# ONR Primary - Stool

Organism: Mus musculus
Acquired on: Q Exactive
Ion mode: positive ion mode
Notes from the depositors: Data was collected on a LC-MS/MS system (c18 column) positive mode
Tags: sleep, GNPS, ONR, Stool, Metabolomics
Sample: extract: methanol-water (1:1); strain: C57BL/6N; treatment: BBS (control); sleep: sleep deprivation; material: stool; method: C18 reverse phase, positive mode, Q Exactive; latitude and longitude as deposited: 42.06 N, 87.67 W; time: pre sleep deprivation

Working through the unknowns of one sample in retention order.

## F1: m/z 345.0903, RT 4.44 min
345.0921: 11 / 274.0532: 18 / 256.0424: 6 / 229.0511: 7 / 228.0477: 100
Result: Likely formula C17H16N2O4S ([M+H]+, ion C17H17N2O4S+). This scan alone may not settle the call.
Peak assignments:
- 228.0477 = C13H10NOS+ loss of C4H7NO3
- 256.0424 = C14H10NO2S+ loss of C3H7NO2
- 274.0532 = C14H12NO3S+ loss of C3H5NO
- 345.0921 = C17H17N2O4S+ (precursor)

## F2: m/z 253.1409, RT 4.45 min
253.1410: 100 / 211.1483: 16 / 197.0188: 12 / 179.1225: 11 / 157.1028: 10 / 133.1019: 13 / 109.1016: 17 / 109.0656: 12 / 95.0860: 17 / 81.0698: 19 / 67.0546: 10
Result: Tentatively Dodecanedioic acid, O=C(O)CCCCCCCCCCC(=O)O or a related isomer (C12H22O4, [M+Na]+).
Peak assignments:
- 67.0546 = C5H7+ loss of C7H15NaO4
- 81.0698 = C6H9+ loss of C6H13NaO4
- 95.0860 = C7H11+ loss of C5H11NaO4
- 109.0656 = C7H9O+ loss of C5H13NaO3
- 109.1016 = C8H13+ loss of C4H9NaO4
- 133.1019 = C10H13+ loss of C2H9NaO4
- 253.1410 = C12H22NaO4+ (precursor)
Possible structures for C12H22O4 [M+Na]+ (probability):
- 0.56 Dodecanedioic acid, O=C(O)CCCCCCCCCCC(=O)O
- 0.44 other

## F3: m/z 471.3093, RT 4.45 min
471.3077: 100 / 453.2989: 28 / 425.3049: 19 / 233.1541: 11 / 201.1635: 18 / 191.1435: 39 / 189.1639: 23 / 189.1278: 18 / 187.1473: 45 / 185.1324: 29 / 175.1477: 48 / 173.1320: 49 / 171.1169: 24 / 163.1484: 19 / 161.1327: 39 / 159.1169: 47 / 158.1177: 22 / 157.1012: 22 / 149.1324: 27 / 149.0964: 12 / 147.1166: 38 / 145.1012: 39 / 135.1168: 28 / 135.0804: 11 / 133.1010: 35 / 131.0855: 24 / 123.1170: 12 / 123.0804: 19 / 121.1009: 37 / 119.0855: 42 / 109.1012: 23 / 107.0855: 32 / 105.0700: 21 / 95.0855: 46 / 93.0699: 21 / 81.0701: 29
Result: Likely formula C29H42O5 ([M+H]+, ion C29H43O5+).
Peak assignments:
- 81.0701 = C6H9+
- 93.0699 = C7H9+
- 95.0855 = C7H11+
- 105.0700 = C8H9+
- 107.0855 = C8H11+
- 109.1012 = C8H13+
- 119.0855 = C9H11+
- 121.1009 = C9H13+
- 123.0804 = C8H11O+
- 123.1170 = C9H15+
- 131.0855 = C10H11+
- 133.1010 = C10H13+
- 135.0804 = C9H11O+
- 135.1168 = C10H15+
- 145.1012 = C11H13+
- 147.1166 = C11H15+
- 149.0964 = C10H13O+
- 149.1324 = C11H17+
- 157.1012 = C12H13+
- 159.1169 = C12H15+
- 161.1327 = C12H17+
- 163.1484 = C12H19+
- 171.1169 = C13H15+
- 173.1320 = C13H17+
- 175.1477 = C13H19+
- 185.1324 = C14H17+
- 187.1473 = C14H19+
- 189.1278 = C13H17O+
- 189.1639 = C14H21+
- 191.1435 = C13H19O+
- 201.1635 = C15H21+
- 233.1541 = C15H21O2+
- 425.3049 = C28H41O3+ loss of CH2O2
- 453.2989 = C29H41O4+ loss of H2O
- 471.3077 = C29H43O5+ (precursor)

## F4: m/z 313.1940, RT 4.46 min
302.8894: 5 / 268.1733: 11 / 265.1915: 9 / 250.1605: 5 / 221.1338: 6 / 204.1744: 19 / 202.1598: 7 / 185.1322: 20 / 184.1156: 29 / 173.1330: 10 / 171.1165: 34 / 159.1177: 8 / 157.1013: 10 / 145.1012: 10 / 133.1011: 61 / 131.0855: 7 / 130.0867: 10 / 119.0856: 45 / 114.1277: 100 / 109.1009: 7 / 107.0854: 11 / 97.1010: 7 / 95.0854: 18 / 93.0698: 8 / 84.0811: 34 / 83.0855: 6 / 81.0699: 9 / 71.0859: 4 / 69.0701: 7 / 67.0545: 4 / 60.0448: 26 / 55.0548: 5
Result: Neutral losses: CH3NO to 268.1733. Ranked ion formulas (unconfirmed): C16H29N2O2S+ 0.61. The first would be C16H28N2O2S as [M+H]+. Assuming C16H29N2O2S+: fragments: 268.1733 C15H26NOS+, 265.1915 C15H25N2O2+, 204.1744 C14H22N+, 202.1598 C14H20N+, 185.1322 C14H17+, 184.1156 C10H18NS+, 173.1330 C13H17+, 171.1165 C13H15+, 159.1177 C12H15+, 157.1013 C12H13+, 145.1012 C11H13+, 133.1011 C10H13+, 131.0855 C10H11+, 130.0867 C6H12NO2+, 119.0856 C9H11+, 114.1277 C7H16N+, 109.1009 C8H13+, 107.0854 C8H11+, 97.1010 C7H13+, 95.0854 C7H11+, 93.0698 C7H9+, 84.0811 C5H10N+, 83.0855 C6H11+, 81.0699 C6H9+, 69.0701 C5H9+, 67.0545 C5H7+, 60.0448 C2H6NO+, 55.0548 C4H7+. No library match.

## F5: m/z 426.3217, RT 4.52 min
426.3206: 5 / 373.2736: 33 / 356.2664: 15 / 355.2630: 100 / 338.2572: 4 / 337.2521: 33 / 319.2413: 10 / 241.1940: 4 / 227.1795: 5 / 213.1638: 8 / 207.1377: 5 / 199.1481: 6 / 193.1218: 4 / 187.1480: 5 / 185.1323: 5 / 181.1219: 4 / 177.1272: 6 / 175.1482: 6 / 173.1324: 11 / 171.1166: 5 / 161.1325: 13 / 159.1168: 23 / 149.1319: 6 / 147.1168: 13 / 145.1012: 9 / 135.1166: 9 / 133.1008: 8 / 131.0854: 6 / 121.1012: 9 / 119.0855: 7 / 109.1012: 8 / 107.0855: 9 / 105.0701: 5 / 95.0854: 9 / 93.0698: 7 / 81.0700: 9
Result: Likely Muricholic acid, CC(CCC(=O)O)C1CCC2C3C(O)C(O)C4CC(O)CCC4(C)C3CCC12C (C24H40O5, [M+NH4]+).
Peak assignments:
- 81.0700 = C6H9+
- 93.0698 = C7H9+
- 95.0854 = C7H11+
- 105.0701 = C8H9+
- 107.0855 = C8H11+
- 109.1012 = C8H13+
- 119.0855 = C9H11+
- 121.1012 = C9H13+
- 131.0854 = C10H11+
- 133.1008 = C10H13+
- 135.1166 = C10H15+
- 145.1012 = C11H13+
- 147.1168 = C11H15+
- 149.1319 = C11H17+
- 159.1168 = C12H15+
- 161.1325 = C12H17+
- 171.1166 = C13H15+
- 173.1324 = C13H17+
- 175.1482 = C13H19+
- 177.1272 = C12H17O+
- 185.1323 = C14H17+
- 187.1480 = C14H19+
- 193.1218 = C12H17O2+
- 199.1481 = C15H19+
- 207.1377 = C13H19O2+
- 213.1638 = C16H21+
- 227.1795 = C17H23+ loss of C7H21NO5
- 337.2521 = C24H33O+ loss of H11NO4
- 355.2630 = C24H35O2+ loss of H9NO3
- 373.2736 = C24H37O3+ loss of 2 H2O + NH3
- 426.3206 = C24H44NO5+ (precursor)
Possible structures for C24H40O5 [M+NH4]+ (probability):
- 0.73 Muricholic acid, CC(CCC(=O)O)C1CCC2C3C(O)C(O)C4CC(O)CCC4(C)C3CCC12C
- 0.05 CC(CCC(=O)O)C1CCC2C3C(O)CC4CC(O)CCC4(C)C3C(O)CC12C
- 0.22 other

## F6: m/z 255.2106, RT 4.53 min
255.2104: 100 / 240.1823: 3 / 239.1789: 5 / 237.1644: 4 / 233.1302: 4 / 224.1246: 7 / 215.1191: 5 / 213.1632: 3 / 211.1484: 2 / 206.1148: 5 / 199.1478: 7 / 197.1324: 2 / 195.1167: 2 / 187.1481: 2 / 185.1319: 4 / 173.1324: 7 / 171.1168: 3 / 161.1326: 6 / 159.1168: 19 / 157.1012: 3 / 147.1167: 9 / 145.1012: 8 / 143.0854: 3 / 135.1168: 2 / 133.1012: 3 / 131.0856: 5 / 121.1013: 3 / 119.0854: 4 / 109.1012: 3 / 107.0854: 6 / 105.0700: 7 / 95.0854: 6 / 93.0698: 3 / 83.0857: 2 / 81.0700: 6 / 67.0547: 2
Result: Tentative composition C19H27+.
Peak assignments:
- 67.0547 = C5H7+ loss of C14H20
- 81.0700 = C6H9+ loss of C13H18
- 83.0857 = C6H11+ loss of C13H16
- 93.0698 = C7H9+ loss of C12H18
- 95.0854 = C7H11+ loss of C12H16
- 105.0700 = C8H9+ loss of C11H18
- 107.0854 = C8H11+ loss of C11H16
- 109.1012 = C8H13+ loss of C11H14
- 119.0854 = C9H11+ loss of C10H16
- 121.1013 = C9H13+ loss of C10H14
- 131.0856 = C10H11+ loss of C9H16
- 133.1012 = C10H13+ loss of C9H14
- 135.1168 = C10H15+ loss of C9H12
- 143.0854 = C11H11+ loss of C8H16
- 145.1012 = C11H13+ loss of C8H14
- 147.1167 = C11H15+ loss of C8H12
- 157.1012 = C12H13+ loss of C7H14
- 159.1168 = C12H15+ loss of C7H12
- 161.1326 = C12H17+ loss of C7H10
- 171.1168 = C13H15+ loss of C6H12
- 173.1324 = C13H17+ loss of C6H10
- 185.1319 = C14H17+ loss of C5H10
- 187.1481 = C14H19+ loss of C5H8
- 197.1324 = C15H17+ loss of C4H10
- 199.1478 = C15H19+ loss of C4H8
- 211.1484 = C16H19+ loss of C3H8
- 213.1632 = C16H21+ loss of C3H6
- 239.1789 = C18H23+ loss of CH4
- 255.2104 = C19H27+ (precursor)
Possible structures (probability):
- 0.13 CC12CCCC1C1=CC=C3C=CCCC3(C)C1CC2 as [M+H]+
- 0.04 Androsterone, CC12CCC3C(CCC4CC(O)CCC43C)C1CCC2=O as [M+H-2H2O]+
- 0.83 other

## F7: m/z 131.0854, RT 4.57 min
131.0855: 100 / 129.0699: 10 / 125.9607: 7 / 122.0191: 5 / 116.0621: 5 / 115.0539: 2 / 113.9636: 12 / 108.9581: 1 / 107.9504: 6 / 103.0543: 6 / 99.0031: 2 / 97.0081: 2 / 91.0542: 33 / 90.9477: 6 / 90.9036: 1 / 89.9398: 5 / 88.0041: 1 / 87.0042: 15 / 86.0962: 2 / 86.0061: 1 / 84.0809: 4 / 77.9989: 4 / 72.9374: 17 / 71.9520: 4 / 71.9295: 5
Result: Neutral losses: C2H4 to 103.0543. By mass alone: 129.0699 C10H9+, 115.0539 C9H7+, 103.0543 C8H7+, 91.0542 C7H7+. Commonly read as 91.0542 (benzyl or tropylium), though other structures fit. No confident formula. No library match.

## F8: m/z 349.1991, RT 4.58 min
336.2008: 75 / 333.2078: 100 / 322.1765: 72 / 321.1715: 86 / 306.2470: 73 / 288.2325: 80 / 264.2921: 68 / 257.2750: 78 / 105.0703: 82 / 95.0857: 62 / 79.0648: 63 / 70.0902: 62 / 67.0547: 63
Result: Tentative composition C20H29O5+. This scan alone may not settle the call. Some main peaks are unassigned, so the spectrum may be mixed.

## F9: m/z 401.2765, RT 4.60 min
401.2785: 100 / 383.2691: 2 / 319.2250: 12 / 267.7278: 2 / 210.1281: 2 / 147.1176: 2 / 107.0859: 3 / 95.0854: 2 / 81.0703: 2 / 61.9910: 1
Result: Tentative composition C22H38N2NaO3+. Another ion of the same compound would help confirm this.
Peak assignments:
- 81.0703 = C6H9+
- 95.0854 = C7H11+
- 107.0859 = C8H11+
- 147.1176 = C11H15+
- 210.1281 = C15H16N+ loss of C7H22NNaO3
- 319.2250 = C18H32NaO3+ loss of C4H6N2
- 401.2785 = C22H38N2NaO3+ (precursor)

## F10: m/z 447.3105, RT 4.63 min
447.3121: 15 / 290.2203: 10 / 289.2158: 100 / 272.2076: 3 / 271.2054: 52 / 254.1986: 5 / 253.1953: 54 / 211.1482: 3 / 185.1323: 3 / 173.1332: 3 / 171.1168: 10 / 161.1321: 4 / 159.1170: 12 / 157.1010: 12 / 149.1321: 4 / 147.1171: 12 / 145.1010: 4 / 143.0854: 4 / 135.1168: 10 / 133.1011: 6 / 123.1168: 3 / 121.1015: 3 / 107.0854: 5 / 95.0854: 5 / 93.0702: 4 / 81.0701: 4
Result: Likely formula C27H42O5 ([M+H]+, ion C27H43O5+).
Peak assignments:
- 93.0702 = C7H9+
- 95.0854 = C7H11+
- 107.0854 = C8H11+
- 133.1011 = C10H13+
- 135.1168 = C10H15+
- 143.0854 = C11H11+
- 145.1010 = C11H13+
- 147.1171 = C11H15+
- 149.1321 = C11H17+
- 157.1010 = C12H13+
- 159.1170 = C12H15+
- 161.1321 = C12H17+
- 171.1168 = C13H15+
- 253.1953 = C19H25+ loss of C8H18O5
- 271.2054 = C19H27O+ loss of C8H16O4
- 289.2158 = C19H29O2+ loss of C8H14O3
- 447.3121 = C27H43O5+ (precursor)

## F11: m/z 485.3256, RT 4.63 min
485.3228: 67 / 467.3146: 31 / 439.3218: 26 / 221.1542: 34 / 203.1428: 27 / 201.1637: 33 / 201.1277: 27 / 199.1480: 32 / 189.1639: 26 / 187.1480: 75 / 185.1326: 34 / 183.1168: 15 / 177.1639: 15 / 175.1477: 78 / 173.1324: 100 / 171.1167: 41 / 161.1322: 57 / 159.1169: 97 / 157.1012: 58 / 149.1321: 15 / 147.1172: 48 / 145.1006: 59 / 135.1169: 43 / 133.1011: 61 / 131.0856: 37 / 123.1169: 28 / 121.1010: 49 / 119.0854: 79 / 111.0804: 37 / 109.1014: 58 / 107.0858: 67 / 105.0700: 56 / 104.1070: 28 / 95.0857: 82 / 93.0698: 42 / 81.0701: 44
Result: Neutral losses: H2O to 467.3146, CH2O2 to 439.3218. By mass alone: 173.1324 C13H17+, 171.1167 C13H15+, 161.1322 C12H17+, 159.1169 C12H15+, 157.1012 C12H13+, 149.1321 C11H17+, 147.1172 C11H15+, 145.1006 C11H13+, 135.1169 C10H15+, 133.1011 C10H13+, 131.0856 C10H11+, 123.1169 C9H15+, 121.1010 C9H13+, 119.0854 C9H11+, 111.0804 C7H11O+, 109.1014 C8H13+, 107.0858 C8H11+, 105.0700 C8H9+, 104.1070 C5H14NO+, 95.0857 C7H11+, 93.0698 C7H9+, 81.0701 C6H9+. Commonly read as 104.1070 (choline), though other structures fit. No confident formula. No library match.

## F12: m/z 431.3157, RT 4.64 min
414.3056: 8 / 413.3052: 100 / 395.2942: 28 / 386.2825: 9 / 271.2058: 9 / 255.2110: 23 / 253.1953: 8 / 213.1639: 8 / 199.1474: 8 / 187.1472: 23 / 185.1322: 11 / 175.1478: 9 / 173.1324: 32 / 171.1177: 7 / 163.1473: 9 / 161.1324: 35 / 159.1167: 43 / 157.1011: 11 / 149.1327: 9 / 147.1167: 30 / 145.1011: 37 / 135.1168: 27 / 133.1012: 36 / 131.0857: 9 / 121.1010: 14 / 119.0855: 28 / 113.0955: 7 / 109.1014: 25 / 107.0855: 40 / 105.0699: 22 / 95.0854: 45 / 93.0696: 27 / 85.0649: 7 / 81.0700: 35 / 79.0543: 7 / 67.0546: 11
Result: [M+H-2H2O]+ of C27H46O6; probably CC(CCCC(CO)C(=O)O)C1CCC2C3C(O)CC4CC(O)CCC4(C)C3CC(O)C12C or a near isomer.
Peak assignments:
- 67.0546 = C5H7+
- 79.0543 = C6H7+
- 81.0700 = C6H9+
- 85.0649 = C5H9O+
- 93.0696 = C7H9+
- 95.0854 = C7H11+
- 105.0699 = C8H9+
- 107.0855 = C8H11+
- 109.1014 = C8H13+
- 113.0955 = C7H13O+
- 119.0855 = C9H11+
- 121.1010 = C9H13+
- 131.0857 = C10H11+
- 133.1012 = C10H13+
- 135.1168 = C10H15+
- 145.1011 = C11H13+
- 147.1167 = C11H15+
- 149.1327 = C11H17+
- 157.1011 = C12H13+
- 159.1167 = C12H15+
- 161.1324 = C12H17+
- 163.1473 = C12H19+
- 171.1177 = C13H15+
- 173.1324 = C13H17+
- 175.1478 = C13H19+
- 185.1322 = C14H17+
- 187.1472 = C14H19+
- 199.1474 = C15H19+
- 213.1639 = C16H21+
- 253.1953 = C19H25+ loss of C8H18O4
- 255.2110 = C19H27+ loss of C8H16O4
- 271.2058 = C19H27O+ loss of C8H16O3
- 395.2942 = C27H39O2+ loss of 2 H2O
- 413.3052 = C27H41O3+ loss of H2O
Possible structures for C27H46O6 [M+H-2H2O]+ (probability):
- 0.31 CC(CCCC(CO)C(=O)O)C1CCC2C3C(O)CC4CC(O)CCC4(C)C3CC(O)C12C
- 0.07 CC(CCC(O)C(C)C(=O)O)C1CCC2C3C(O)CC4CC(O)CCC4(C)C3CC(O)C12C
- 0.04 CC(CC(O)CC(C)C1CCC2C3C(O)CC4CC(O)CCC4(C)C3CC(O)C12C)C(=O)O
- 0.58 other

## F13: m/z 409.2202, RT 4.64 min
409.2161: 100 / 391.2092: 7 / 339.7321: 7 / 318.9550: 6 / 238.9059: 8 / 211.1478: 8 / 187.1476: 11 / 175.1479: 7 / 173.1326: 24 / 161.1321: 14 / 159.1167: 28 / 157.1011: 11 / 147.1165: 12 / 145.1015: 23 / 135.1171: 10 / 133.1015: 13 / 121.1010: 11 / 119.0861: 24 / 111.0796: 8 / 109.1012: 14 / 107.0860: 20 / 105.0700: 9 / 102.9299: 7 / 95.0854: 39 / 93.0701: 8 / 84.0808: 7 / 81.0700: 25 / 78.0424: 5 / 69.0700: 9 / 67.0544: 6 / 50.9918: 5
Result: Neutral losses: H2O to 391.2092. By mass alone: 173.1326 C13H17+, 161.1321 C12H17+, 159.1167 C12H15+, 157.1011 C12H13+, 147.1165 C11H15+, 145.1015 C11H13+, 135.1171 C10H15+, 133.1015 C10H13+, 121.1010 C9H13+, 119.0861 C9H11+, 109.1012 C8H13+, 107.0860 C8H11+, 105.0700 C8H9+, 95.0854 C7H11+, 93.0701 C7H9+, 84.0808 C5H10N+, 81.0700 C6H9+, 69.0700 C5H9+, 67.0544 C5H7+. Commonly read as 84.0808 (lysine or pipecolate immonium), though other structures fit. Ranked ion formulas (unconfirmed): C21H28F3N4O+ 0.20. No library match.

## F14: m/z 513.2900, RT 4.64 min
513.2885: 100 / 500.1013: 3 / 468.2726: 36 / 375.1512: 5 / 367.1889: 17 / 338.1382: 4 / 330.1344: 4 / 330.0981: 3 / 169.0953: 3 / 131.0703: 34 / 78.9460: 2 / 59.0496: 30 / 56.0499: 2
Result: By mass alone: 131.0703 C6H11O3+, 59.0496 C3H7O+, 56.0499 C3H6N+. No confident formula. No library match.

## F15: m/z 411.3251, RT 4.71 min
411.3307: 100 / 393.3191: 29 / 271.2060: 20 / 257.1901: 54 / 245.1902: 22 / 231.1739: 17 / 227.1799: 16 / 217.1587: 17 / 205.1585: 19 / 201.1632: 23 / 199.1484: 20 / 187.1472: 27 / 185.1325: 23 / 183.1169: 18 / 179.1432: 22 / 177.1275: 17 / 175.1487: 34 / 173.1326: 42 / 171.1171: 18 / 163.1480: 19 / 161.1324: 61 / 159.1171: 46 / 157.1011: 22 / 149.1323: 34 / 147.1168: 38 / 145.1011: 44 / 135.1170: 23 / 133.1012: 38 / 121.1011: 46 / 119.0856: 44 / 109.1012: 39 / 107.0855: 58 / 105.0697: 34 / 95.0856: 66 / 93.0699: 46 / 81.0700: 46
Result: By mass alone: 173.1326 C13H17+, 171.1171 C13H15+, 163.1480 C12H19+, 161.1324 C12H17+, 159.1171 C12H15+, 157.1011 C12H13+, 149.1323 C11H17+, 147.1168 C11H15+, 145.1011 C11H13+, 135.1170 C10H15+, 133.1012 C10H13+, 121.1011 C9H13+, 119.0856 C9H11+, 109.1012 C8H13+, 107.0855 C8H11+, 105.0697 C8H9+, 95.0856 C7H11+, 93.0699 C7H9+, 81.0700 C6H9+. No confident formula. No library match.
